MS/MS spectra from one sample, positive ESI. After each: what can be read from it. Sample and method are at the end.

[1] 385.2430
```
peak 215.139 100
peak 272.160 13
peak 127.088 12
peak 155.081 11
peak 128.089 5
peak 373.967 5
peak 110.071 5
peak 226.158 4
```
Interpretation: C18H33N4O5+; most likely C18H32N4O5 as [M+H]+. No structure assigned. Class: Polypeptides. This scan alone may not settle the call. (p = 0.93). Retention time: 161 s.
Candidates for C18H32N4O5 [M+H]+, with the chance of each: 9% CC(C)CC(N)C(=O)NCC(=O)N1CCCC1C(=O)NC(C(=O)O)C(C)C (in silico) | 7% CCC(C)C(N)C(=O)NCC(=O)N1CCCC1C(=O)NC(C(=O)O)C(C)C (in silico) | 84% other
Fragment ions: 110.071 C5H8N3+ | 215.139 C10H19N2O3+ | 226.158 C16H20N+ | 272.160 C12H22N3O4+

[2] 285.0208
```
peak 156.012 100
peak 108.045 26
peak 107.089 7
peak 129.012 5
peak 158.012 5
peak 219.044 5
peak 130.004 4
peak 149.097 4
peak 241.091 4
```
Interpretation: Likely Sulfachloropyridazine, Nc1ccc(S(=O)(=O)Nc2ccc(Cl)nn2)cc1 (C10H9ClN4O2S, [M+H]+). (p = 0.87). Retention time: 182 s.
Candidates for C10H9ClN4O2S [M+H]+, with the chance of each: 87% Sulfachloropyridazine, Nc1ccc(S(=O)(=O)Nc2ccc(Cl)nn2)cc1 | 4% Sulfaclozine, Nc1ccc(S(=O)(=O)Nc2cncc(Cl)n2)cc1 | 9% other
Fragment ions: 108.045 C6H6NO+ | 129.012 C4H5N2OS+ | 156.012 C6H6NO2S+ | 158.012 C5H5ClN3O+ | 219.044 C10H8ClN4+

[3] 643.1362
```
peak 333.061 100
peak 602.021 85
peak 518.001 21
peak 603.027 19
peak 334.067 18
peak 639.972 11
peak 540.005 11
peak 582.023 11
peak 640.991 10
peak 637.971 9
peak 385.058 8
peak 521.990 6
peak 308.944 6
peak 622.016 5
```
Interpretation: Ion formula probably C24H28N8NaO8S2+. This scan alone may not settle the call. Some main peaks are unassigned, so the spectrum may be mixed. Retention time: 222 s.

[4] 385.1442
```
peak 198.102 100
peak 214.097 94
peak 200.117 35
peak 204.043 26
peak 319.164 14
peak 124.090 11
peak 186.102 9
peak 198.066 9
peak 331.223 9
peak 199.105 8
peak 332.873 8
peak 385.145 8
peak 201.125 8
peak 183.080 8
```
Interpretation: C18H21N6O2S+; most likely C18H20N6O2S as [M+H]+. No structure assigned. Retention time: 251 s.

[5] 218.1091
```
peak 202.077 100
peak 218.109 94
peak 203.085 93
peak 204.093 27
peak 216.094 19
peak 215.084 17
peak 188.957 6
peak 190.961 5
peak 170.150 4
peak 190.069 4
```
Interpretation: Reads as metal adduct ion. (p = 0.51). Retention time: 258 s.

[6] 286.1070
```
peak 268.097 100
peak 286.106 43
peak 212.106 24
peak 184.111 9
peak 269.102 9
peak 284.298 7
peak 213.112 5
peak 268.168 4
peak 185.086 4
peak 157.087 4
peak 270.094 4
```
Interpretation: Ion formula probably C16H16NO4+. Another ion of the same compound would help confirm this. (p = 0.85). Retention time: 284 s.
Fragment ions: 268.097 C16H14NO3+ | 286.106 precursor

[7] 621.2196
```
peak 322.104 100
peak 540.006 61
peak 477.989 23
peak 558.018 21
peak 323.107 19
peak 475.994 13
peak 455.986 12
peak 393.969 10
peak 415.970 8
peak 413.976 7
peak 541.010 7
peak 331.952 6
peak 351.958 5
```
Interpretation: Ion formula probably C34H34N2NaO8+. This scan alone may not settle the call. Some main peaks are unassigned, so the spectrum may be mixed. Retention time: 289 s.

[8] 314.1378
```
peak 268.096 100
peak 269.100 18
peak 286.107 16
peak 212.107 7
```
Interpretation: Likely Coumarin 314, CCOC(=O)c1cc2cc3c4c(c2oc1=O)CCCN4CCC3 (C18H19NO4, [M+H]+). (p = 0.89). Retention time: 310 s.
Candidates for C18H19NO4 [M+H]+, with the chance of each: 89% Coumarin 314, CCOC(=O)c1cc2cc3c4c(c2oc1=O)CCCN4CCC3 | 11% other
Fragment ions: 212.107 C14H14NO+ | 268.096 C16H14NO3+ | 286.107 C16H16NO4+

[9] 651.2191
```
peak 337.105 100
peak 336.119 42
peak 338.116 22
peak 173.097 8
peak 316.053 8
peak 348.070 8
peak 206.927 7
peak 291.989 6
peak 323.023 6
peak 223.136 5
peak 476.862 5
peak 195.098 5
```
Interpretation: [2M+Na]+ of C18H18O5; best candidate, uncertain: Diethylene glycol dibenzoate, O=C(OCCOCCOC(=O)c1ccccc1)c1ccccc1. Another ion of the same compound would help confirm this. (p = 0.64). Retention time: 335 s.
Fragment ions: 337.105 C18H18NaO5+ | 338.116 C20H18O5+•

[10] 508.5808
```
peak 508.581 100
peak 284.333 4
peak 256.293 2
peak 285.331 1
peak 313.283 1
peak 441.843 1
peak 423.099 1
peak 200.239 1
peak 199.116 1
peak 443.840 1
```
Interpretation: Ion formula probably C35H74N+. This scan alone may not settle the call. Retention time: 439 s.

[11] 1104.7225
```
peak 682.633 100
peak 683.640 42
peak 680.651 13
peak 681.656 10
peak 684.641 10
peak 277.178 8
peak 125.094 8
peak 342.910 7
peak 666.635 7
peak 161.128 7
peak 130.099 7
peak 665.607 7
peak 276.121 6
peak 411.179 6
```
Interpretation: Tentatively MIPC-D (C24), CCCCCCCCCCCCCCCCCCCCCC(O)C(O)C(=O)NC(COP(=O)(O)OC1C(O)C(O)C(O)C(O)C1OC1OC(CO)C(O)C(O)C1O)C(O)C(O)CCCCCCCCCCCCCC or a related isomer (C54H106NO19P, [M+H]+). (p = 0.52). Retention time: 455 s.
Candidates for C54H106NO19P [M+H]+, with the chance of each: 16% MIPC-D (C24), CCCCCCCCCCCCCCCCCCCCCC(O)C(O)C(=O)NC(COP(=O)(O)OC1C(O)C(O)C(O)C(O)C1OC1OC(CO)C(O)C(O)C1O)C(O)C(O)CCCCCCCCCCCCCC | 84% other
Fragment ions: 276.121 C8H23NO7P+ | 411.179 C17H32O9P+ | 665.607 C42H81O5+ | 682.633 C42H84NO5+

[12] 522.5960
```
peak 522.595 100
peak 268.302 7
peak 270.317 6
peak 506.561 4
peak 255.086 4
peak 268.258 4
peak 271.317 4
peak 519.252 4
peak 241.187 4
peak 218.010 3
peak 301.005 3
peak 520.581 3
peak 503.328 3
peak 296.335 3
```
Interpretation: Ion formula probably C36H76N+. Retention time: 467 s.

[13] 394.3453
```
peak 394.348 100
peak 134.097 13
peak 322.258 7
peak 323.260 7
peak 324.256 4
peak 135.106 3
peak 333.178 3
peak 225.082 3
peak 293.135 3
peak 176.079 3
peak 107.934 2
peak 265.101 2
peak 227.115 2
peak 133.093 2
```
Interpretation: Likely DODPA, CC(C)(C)CC(C)(C)c1ccc(Nc2ccc(C(C)(C)CC(C)(C)C)cc2)cc1 (C28H43N, [M+H]+). Retention time: 540 s.

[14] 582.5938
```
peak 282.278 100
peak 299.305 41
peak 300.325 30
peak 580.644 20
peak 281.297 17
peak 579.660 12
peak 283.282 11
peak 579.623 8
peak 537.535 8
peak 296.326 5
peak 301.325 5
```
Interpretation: Ion formula probably C36H76N3O2+. This scan alone may not settle the call. Retention time: 625 s.

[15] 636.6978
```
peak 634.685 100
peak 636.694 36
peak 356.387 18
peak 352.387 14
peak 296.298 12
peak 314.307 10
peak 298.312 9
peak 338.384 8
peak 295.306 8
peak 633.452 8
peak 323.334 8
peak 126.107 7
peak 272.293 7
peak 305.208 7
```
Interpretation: Ion formula probably C43H90NO+. This scan alone may not settle the call. Retention time: 625 s.

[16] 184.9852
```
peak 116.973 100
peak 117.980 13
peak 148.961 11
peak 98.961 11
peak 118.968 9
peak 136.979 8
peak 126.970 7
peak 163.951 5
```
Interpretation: Reads as inorganic or metal-containing ion. (p = 0.80). Retention time: 699 s.

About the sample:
Mass spectrometer: maXis
Run type: standard
Method: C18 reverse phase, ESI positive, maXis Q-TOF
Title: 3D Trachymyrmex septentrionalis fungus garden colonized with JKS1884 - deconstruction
